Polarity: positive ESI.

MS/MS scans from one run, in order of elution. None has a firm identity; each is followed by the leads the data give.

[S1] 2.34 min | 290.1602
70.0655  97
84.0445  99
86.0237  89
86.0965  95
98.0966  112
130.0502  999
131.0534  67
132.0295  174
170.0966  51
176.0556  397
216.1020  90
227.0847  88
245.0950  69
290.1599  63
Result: Likely formula C13H23NO6 ([M+H]+, ion C13H24NO6+). Likely class: Carboxylic acids and derivatives. Estimated probability 0.82.
Peak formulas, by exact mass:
  70.0655 C4H8N+
  84.0445 C4H6NO+
  86.0237 C3H4NO2+
  86.0965 C5H12N+
  98.0966 C6H12N+ (loss of C7H12O6)
  130.0502 C5H8NO3+ (loss of C8H16O3)
  132.0295 C4H6NO4+ (loss of C9H18O2)
  170.0966 C12H12N+ (loss of CH12O6)
  176.0556 C6H10NO5+ (loss of C7H14O)
  290.1599 C13H24NO6+ precursor

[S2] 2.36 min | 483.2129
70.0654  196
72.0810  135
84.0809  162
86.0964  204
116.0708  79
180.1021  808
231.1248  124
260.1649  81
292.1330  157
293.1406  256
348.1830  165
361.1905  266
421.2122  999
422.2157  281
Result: Likely formula C26H30N2O7 ([M+H]+, ion C26H31N2O7+). A better scan would help confirm this. Estimated probability 0.74.
Peak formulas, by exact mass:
  70.0654 C4H8N+
  72.0810 C4H10N+
  84.0809 C5H10N+
  86.0964 C5H12N+
  116.0708 C5H10NO2+
  180.1021 C10H14NO2+
  231.1248 C14H17NO2+•
  260.1649 C16H22NO2+
  292.1330 C19H18NO2+ (loss of C7H13NO5)
  293.1406 C19H19NO2+•
  348.1830 C22H24N2O2+•
  361.1905 C23H25N2O2+ (loss of C3H6O5)
  421.2122 C25H29N2O4+ (loss of CH2O3)

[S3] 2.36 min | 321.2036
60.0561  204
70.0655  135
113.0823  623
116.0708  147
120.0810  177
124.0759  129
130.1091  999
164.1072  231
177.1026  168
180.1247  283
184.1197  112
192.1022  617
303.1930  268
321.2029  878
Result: Tentative composition C15H25N6O2+. Estimated probability 0.54.
Peak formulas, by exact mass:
  70.0655 C4H8N+
  113.0823 C4H9N4+
  116.0708 C5H10NO2+
  120.0810 C8H10N+
  124.0759 C7H10NO+ (loss of C8H15N5O)
  164.1072 C10H14NO+ (loss of C5H11N5O)
  177.1026 C10H13N2O+ (loss of C5H12N4O)
  180.1247 C8H14N5+ (loss of C7H11NO2)
  184.1197 C7H14N5O+ (loss of C8H11NO)
  192.1022 C11H14NO2+ (loss of C4H11N5)
  303.1930 C15H23N6O+ (loss of H2O)
  321.2029 C15H25N6O2+ precursor

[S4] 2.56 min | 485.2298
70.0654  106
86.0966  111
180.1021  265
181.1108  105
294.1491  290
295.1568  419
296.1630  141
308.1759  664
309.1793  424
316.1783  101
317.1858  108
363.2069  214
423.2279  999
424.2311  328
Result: Fragments with one fitting formula: 86.0966 C5H12N+, 70.0654 C4H8N+. Formula: undetermined. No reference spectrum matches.

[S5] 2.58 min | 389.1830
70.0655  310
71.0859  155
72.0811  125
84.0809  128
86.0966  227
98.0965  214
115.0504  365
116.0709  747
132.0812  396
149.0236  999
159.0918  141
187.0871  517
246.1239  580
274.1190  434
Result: [M+H]+ of C19H24N4O5; probably NC(CO)C(=O)NC(Cc1c[nH]c2ccccc12)C(=O)N1CCCC1C(=O)O or a near isomer. Likely class: Carboxylic acids and derivatives. Estimated probability 0.72.
Ranked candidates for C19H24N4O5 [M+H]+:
  72% NC(CO)C(=O)NC(Cc1c[nH]c2ccccc12)C(=O)N1CCCC1C(=O)O
  28% other
Peak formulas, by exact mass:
  70.0655 C4H8N+
  71.0859 C5H11+
  72.0811 C4H10N+
  84.0809 C5H10N+
  86.0966 C5H12N+
  98.0965 C6H12N+
  115.0504 C4H7N2O2+
  116.0709 C5H10NO2+
  132.0812 C9H10N+
  149.0236 C8H5O3+
  159.0918 C10H11N2+
  187.0871 C11H11N2O+
  246.1239 C13H16N3O2+ (loss of C6H9NO3)
  274.1190 C14H16N3O3+ (loss of C5H9NO2)

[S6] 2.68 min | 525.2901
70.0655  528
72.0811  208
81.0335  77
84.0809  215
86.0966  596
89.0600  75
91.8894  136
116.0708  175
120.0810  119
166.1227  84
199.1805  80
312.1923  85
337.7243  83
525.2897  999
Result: Fragments with one fitting formula: 166.1227 C10H16NO+, 120.0810 C8H10N+, 116.0708 C5H10NO2+, 89.0600 C4H9O2+, 86.0966 C5H12N+, 84.0809 C5H10N+, 81.0335 C5H5O+, 72.0811 C4H10N+, 70.0655 C4H8N+. Commonly read as 120.0810 (phenylalanine immonium), 86.0966 (leucine or isoleucine immonium), 84.0809 (lysine or pipecolate immonium), though other structures fit. Formula: undetermined. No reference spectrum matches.

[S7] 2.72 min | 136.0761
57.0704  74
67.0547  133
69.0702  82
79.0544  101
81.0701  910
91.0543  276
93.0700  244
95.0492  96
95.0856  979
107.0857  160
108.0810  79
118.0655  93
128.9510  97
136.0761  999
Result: Ion formula C8H10NO+; adduct and structure open. Possibly formed in the source. Estimated probability 1.00.
Peak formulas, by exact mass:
  67.0547 C5H7+ (loss of C3H3NO)
  69.0702 C5H9+ (loss of C3HNO)
  79.0544 C6H7+ (loss of C2H3NO)
  81.0701 C6H9+ (loss of C2HNO)
  91.0543 C7H7+ (loss of CH3NO)
  93.0700 C7H9+ (loss of HNCO)
  95.0492 C6H7O+ (loss of C2H3N)
  108.0810 C7H10N+ (loss of CO)
  118.0655 C8H8N+ (loss of H2O)
  136.0761 C8H10NO+ precursor

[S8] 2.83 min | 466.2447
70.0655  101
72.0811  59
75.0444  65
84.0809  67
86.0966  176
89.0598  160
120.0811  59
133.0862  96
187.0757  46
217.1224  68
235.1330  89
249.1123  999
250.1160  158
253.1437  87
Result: Likely formula C24H32O8 ([M+NH4]+, ion C24H36NO8+). Estimated probability 0.70.
Peak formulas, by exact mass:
  75.0444 C3H7O2+
  89.0598 C4H9O2+
  133.0862 C6H13O3+
  187.0757 C12H11O2+
  217.1224 C14H17O2+
  235.1330 C14H19O3+
  249.1123 C14H17O4+
  253.1437 C14H21O4+

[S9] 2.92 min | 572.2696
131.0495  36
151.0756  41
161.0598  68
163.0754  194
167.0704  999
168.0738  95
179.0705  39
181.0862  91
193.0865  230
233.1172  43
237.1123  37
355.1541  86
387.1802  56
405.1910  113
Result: [M+NH4]+ of C27H38O12; a weak lead is Ssioriside, COc1cc(CC(CO)C(COC2OCC(O)C(O)C2O)Cc2cc(OC)c(O)c(OC)c2)cc(OC)c1O or something close to it. Likely class: Lignan glycosides. Estimated probability 0.69.
Ranked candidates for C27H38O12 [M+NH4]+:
  69% Ssioriside, COc1cc(CC(CO)C(COC2OCC(O)C(O)C2O)Cc2cc(OC)c(O)c(OC)c2)cc(OC)c1O
  31% other
Peak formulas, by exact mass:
  151.0756 C9H11O2+
  161.0598 C10H9O2+
  163.0754 C10H11O2+
  167.0704 C9H11O3+
  181.0862 C10H13O3+
  193.0865 C11H13O3+
  233.1172 C14H17O3+
  405.1910 C22H29O7+ (loss of C5H13NO5)

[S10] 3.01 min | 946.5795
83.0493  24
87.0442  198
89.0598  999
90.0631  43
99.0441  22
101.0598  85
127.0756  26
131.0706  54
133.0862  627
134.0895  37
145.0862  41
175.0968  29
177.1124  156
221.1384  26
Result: Likely formula C41H84O22 ([M+NH4]+, ion C41H88NO22+). Estimated probability 0.74.
Peak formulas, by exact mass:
  87.0442 C4H7O2+
  89.0598 C4H9O2+
  101.0598 C5H9O2+
  131.0706 C6H11O3+
  133.0862 C6H13O3+
  145.0862 C7H13O3+
  177.1124 C8H17O4+

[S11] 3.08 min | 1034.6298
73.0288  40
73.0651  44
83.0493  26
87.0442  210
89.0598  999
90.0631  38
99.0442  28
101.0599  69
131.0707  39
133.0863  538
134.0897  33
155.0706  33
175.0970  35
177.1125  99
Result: Likely formula C45H92O24 ([M+NH4]+, ion C45H96NO24+). Estimated probability 0.75.
Ranked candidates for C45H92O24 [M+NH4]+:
  50% OCCOCCOCCOCCOCCOCCOCCOCC(COCCOCCOCCOCCOCCOCCOCCO)OCCOCCOCCOCCOCCOCCOCCO
  50% other
Peak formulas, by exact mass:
  73.0651 C4H9O+
  87.0442 C4H7O2+
  89.0598 C4H9O2+
  101.0599 C5H9O2+
  133.0863 C6H13O3+
  177.1125 C8H17O4+

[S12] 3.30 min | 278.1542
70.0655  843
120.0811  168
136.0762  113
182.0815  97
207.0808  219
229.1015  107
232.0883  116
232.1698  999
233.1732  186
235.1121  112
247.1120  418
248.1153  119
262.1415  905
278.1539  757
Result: Tentative composition C19H20NO+. This spectrum alone may not be enough to confirm it.

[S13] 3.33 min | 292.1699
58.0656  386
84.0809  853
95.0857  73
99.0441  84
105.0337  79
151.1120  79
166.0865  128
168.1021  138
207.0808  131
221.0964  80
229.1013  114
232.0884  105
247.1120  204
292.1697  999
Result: Likely formula C20H21NO ([M+H]+, ion C20H22NO+). Estimated probability 0.80.
Ranked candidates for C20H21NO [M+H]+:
  15% CN(C)CCC=C1c2ccccc2C=Cc2c(O)cccc21
  5% CN(C)CCC=C1c2ccccc2C=Cc2ccc(O)cc21
  3% CN(C)CCC=C1c2ccccc2C=Cc2cc(O)ccc21
  77% other
Peak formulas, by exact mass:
  58.0656 C3H8N+
  84.0809 C5H10N+
  95.0857 C7H11+ (loss of C13H11NO)
  105.0337 C7H5O+ (loss of C13H17N)
  151.1120 C10H15O+ (loss of C10H7N)
  207.0808 C15H11O+ (loss of C5H11N)
  221.0964 C16H13O+ (loss of C4H9N)
  229.1013 C18H13+ (loss of C2H9NO)
  232.0884 C17H12O+•
  247.1120 C18H15O+ (loss of C2H7N)
  292.1697 C20H22NO+ precursor

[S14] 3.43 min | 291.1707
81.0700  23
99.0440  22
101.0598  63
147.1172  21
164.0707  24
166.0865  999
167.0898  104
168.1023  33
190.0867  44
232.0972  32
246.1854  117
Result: Tentative composition C16H23N2O3+. Estimated probability 0.64.
Ranked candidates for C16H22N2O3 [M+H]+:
  7% 3-[N-(cyclohexylcarbamoyl)anilino]propanoic acid, O=C(O)CCN(C(=O)NC1CCCCC1)c1ccccc1
  4% 3-[N-(cyclopentylmethylcarbamoyl)anilino]propanoic acid, O=C(O)CCN(C(=O)NCC1CCCC1)c1ccccc1
  89% other
Peak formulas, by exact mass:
  101.0598 C5H9O2+ (loss of C11H14N2O)
  166.0865 C9H12NO2+ (loss of C7H11NO)
  190.0867 C11H12NO2+ (loss of C5H11NO)

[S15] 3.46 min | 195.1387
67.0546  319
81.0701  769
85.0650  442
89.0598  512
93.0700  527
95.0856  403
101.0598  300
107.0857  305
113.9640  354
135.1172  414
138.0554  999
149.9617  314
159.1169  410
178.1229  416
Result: Tentative composition C12H19O2+. A better scan would help confirm this. Estimated probability 0.86.
Peak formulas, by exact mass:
  67.0546 C5H7+ (loss of C7H12O2)
  81.0701 C6H9+ (loss of C6H10O2)
  85.0650 C5H9O+ (loss of C7H10O)
  93.0700 C7H9+ (loss of C5H10O2)
  95.0856 C7H11+ (loss of C5H8O2)
  101.0598 C5H9O2+ (loss of C7H10)
  107.0857 C8H11+ (loss of C4H8O2)
  135.1172 C10H15+ (loss of C2H4O2)
  159.1169 C12H15+ (loss of 2 H2O)

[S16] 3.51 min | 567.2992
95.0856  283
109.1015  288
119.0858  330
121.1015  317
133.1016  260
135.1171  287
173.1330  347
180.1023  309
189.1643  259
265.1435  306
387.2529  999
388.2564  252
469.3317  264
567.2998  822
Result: Fragments with one fitting formula: 173.1330 C13H17+, 135.1171 C10H15+, 133.1016 C10H13+, 121.1015 C9H13+, 119.0858 C9H11+, 109.1015 C8H13+, 95.0856 C7H11+. Formula: undetermined. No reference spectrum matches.

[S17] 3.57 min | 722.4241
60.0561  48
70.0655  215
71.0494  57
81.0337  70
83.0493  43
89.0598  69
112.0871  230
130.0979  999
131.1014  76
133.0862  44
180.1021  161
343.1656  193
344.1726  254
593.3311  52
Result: Fragments with one fitting formula: 130.0979 C5H12N3O+, 112.0871 C5H10N3+, 89.0598 C4H9O2+, 81.0337 C5H5O+, 71.0494 C4H7O+, 70.0655 C4H8N+. Commonly read as 70.0655 (proline immonium), though other structures fit. Formula: undetermined. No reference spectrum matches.

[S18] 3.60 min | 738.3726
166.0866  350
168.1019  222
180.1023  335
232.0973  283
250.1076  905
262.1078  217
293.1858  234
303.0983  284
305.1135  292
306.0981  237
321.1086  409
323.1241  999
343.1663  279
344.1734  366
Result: Fragments with one fitting formula: 166.0866 C9H12NO2+. Formula: undetermined. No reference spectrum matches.

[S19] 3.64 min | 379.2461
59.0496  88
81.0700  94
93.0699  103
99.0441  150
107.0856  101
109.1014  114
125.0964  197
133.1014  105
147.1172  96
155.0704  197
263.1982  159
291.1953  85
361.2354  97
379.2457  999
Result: Losses from the precursor: H2O to 361.2354. Fragments with one fitting formula: 155.0704 C8H11O3+, 147.1172 C11H15+, 133.1014 C10H13+, 125.0964 C8H13O+, 109.1014 C8H13+, 107.0856 C8H11+, 99.0441 C5H7O2+, 93.0699 C7H9+, 81.0700 C6H9+, 59.0496 C3H7O+. Formula: undetermined. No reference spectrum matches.

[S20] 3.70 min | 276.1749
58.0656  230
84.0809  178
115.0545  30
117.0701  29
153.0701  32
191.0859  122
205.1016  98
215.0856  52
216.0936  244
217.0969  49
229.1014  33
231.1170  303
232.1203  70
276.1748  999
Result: Likely cyclobenzaprine, CN(C)CCC=C1c2ccccc2C=Cc2ccccc21 (C20H21N, [M+H]+). Likely class: Dibenzocycloheptenes. Estimated probability 0.74.
Ranked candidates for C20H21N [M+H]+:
  74% cyclobenzaprine, CN(C)CCC=C1c2ccccc2C=Cc2ccccc21
  26% other
Peak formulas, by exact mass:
  58.0656 C3H8N+ dimethyliminium
  84.0809 C5H10N+ (loss of C15H12)
  115.0545 C9H7+ (loss of C11H15N)
  117.0701 C9H9+ (loss of C11H13N)
  153.0701 C12H9+ (loss of C8H13N)
  191.0859 C15H11+ (loss of C5H11N)
  205.1016 C16H13+ from *C=C1c2ccccc2C=Cc2ccccc21
  216.0936 C17H12+•
  231.1170 C18H15+ (loss of C2H7N)
  276.1748 C20H22N+ precursor

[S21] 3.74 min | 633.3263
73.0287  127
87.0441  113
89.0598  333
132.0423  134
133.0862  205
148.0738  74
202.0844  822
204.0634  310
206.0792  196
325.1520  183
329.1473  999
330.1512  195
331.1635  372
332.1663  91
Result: Tentative composition C33H46N4NaO7+. Another ion of the same compound would help confirm this. Estimated probability 0.60.
Peak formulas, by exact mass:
  73.0287 C3H5O2+
  87.0441 C4H7O2+
  132.0423 C6H7NNaO+
  148.0738 C7H11NNaO+
  202.0844 C10H13NNaO2+
  204.0634 C9H11NNaO3+
  206.0792 C9H13NNaO3+
  329.1473 C16H22N2NaO4+
  331.1635 C16H24N2NaO4+

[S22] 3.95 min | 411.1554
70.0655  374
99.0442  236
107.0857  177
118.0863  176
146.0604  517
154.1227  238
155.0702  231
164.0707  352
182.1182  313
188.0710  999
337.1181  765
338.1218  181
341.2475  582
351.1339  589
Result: Ion formula C22H23N2O6+; adduct and structure open. A better scan would help confirm this. Estimated probability 0.93.
Peak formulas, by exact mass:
  70.0655 C4H8N+
  99.0442 C5H7O2+
  107.0857 C8H11+
  118.0863 C5H12NO2+
  146.0604 C9H8NO+
  154.1227 C9H16NO+
  155.0702 C8H11O3+
  164.0707 C9H10NO2+
  182.1182 C10H16NO2+
  188.0710 C11H10NO2+
  337.1181 C19H17N2O4+ (loss of C3H6O2)
  351.1339 C20H19N2O4+ (loss of C2H4O2)

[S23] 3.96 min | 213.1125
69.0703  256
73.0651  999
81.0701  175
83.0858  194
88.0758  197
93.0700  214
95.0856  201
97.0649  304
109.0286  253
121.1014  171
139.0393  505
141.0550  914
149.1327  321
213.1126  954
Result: Likely formula C11H16O4 ([M+H]+, ion C11H17O4+). Estimated probability 0.71.
Peak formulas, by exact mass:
  69.0703 C5H9+ (loss of C6H8O4)
  73.0651 C4H9O+ (loss of C7H8O3)
  81.0701 C6H9+ (loss of C5H8O4)
  83.0858 C6H11+ (loss of C5H6O4)
  93.0700 C7H9+ (loss of C4H8O4)
  95.0856 C7H11+ (loss of C4H6O4)
  97.0649 C6H9O+ (loss of C5H8O3)
  109.0286 C6H5O2+ (loss of C5H12O2)
  121.1014 C9H13+ (loss of C2H4O4)
  139.0393 C7H7O3+ (loss of C4H10O)
  141.0550 C7H9O3+ (loss of C4H8O)
  213.1126 C11H17O4+ precursor

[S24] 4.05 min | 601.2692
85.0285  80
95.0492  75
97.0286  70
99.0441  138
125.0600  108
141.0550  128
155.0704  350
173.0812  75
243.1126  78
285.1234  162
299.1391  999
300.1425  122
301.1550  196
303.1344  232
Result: Fragments with one fitting formula: 173.0812 C8H13O4+, 155.0704 C8H11O3+, 141.0550 C7H9O3+, 125.0600 C7H9O2+, 99.0441 C5H7O2+, 97.0286 C5H5O2+, 95.0492 C6H7O+, 85.0285 C4H5O2+. Formula candidates: C30H41N4O7S+ 0.16. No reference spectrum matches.

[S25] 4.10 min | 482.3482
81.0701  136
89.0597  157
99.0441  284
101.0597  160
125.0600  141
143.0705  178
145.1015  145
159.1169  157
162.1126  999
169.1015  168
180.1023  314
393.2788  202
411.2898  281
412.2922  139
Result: Ion formula C27H48NO6+; adduct and structure open. Likely class: Steroids and steroid derivatives. A better scan would help confirm this. Estimated probability 0.97.
Peak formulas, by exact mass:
  81.0701 C6H9+
  99.0441 C5H7O2+
  101.0597 C5H9O2+
  125.0600 C7H9O2+
  143.0705 C7H11O3+
  145.1015 C11H13+
  159.1169 C12H15+
  162.1126 C7H16NO3+
  169.1015 C13H13+
  180.1023 C10H14NO2+
  393.2788 C27H37O2+ (loss of H11NO4)
  411.2898 C27H39O3+ (loss of H9NO3)

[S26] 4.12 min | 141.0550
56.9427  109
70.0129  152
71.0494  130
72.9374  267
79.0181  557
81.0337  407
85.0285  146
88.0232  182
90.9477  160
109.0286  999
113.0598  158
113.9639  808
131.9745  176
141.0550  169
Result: Likely formula C7H8O3 ([M+H]+, ion C7H9O3+). Estimated probability 0.88.
Peak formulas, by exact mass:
  71.0494 C4H7O+ (loss of C3H2O2)
  79.0181 C5H3O+ (loss of C2H6O2)
  81.0337 C5H5O+ (loss of C2H4O2)
  85.0285 C4H5O2+ (loss of C3H4O)
  109.0286 C6H5O2+ (loss of CH4O)
  113.0598 C6H9O2+ (loss of CO)
  141.0550 C7H9O3+ precursor

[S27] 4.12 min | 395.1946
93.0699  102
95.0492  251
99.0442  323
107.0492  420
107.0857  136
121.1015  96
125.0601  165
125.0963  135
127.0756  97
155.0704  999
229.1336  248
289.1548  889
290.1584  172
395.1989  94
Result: Likely formula C23H26N2O4 ([M+H]+, ion C23H27N2O4+). Estimated probability 0.71.
Peak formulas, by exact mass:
  93.0699 C7H9+
  95.0492 C6H7O+
  99.0442 C5H7O2+
  107.0492 C7H7O+
  107.0857 C8H11+
  121.1015 C9H13+
  125.0601 C7H9O2+
  125.0963 C8H13O+
  127.0756 C7H11O2+
  155.0704 C8H11O3+
  229.1336 C14H17N2O+ (loss of C9H10O3)
  289.1548 C16H21N2O3+ (loss of C7H6O)
  395.1989 C23H27N2O4+ precursor

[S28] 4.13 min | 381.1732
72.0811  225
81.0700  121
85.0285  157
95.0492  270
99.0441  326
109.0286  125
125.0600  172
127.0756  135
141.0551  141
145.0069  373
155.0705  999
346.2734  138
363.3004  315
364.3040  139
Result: Fragments with one fitting formula: 155.0705 C8H11O3+, 141.0551 C7H9O3+, 127.0756 C7H11O2+, 125.0600 C7H9O2+, 109.0286 C6H5O2+, 99.0441 C5H7O2+, 95.0492 C6H7O+, 85.0285 C4H5O2+, 81.0700 C6H9+, 72.0811 C4H10N+. Formula: undetermined. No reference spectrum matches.

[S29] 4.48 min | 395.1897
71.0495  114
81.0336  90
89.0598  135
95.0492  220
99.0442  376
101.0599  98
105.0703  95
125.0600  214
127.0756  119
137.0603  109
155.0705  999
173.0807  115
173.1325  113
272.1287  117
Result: Tentative composition C17H31O10+. A better scan would help confirm this. Estimated probability 0.80.
Peak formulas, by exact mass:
  71.0495 C4H7O+
  81.0336 C5H5O+
  89.0598 C4H9O2+
  95.0492 C6H7O+
  99.0442 C5H7O2+
  101.0599 C5H9O2+
  105.0703 C8H9+
  125.0600 C7H9O2+
  127.0756 C7H11O2+
  137.0603 C8H9O2+
  155.0705 C8H11O3+
  173.0807 C8H13O4+
  173.1325 C13H17+
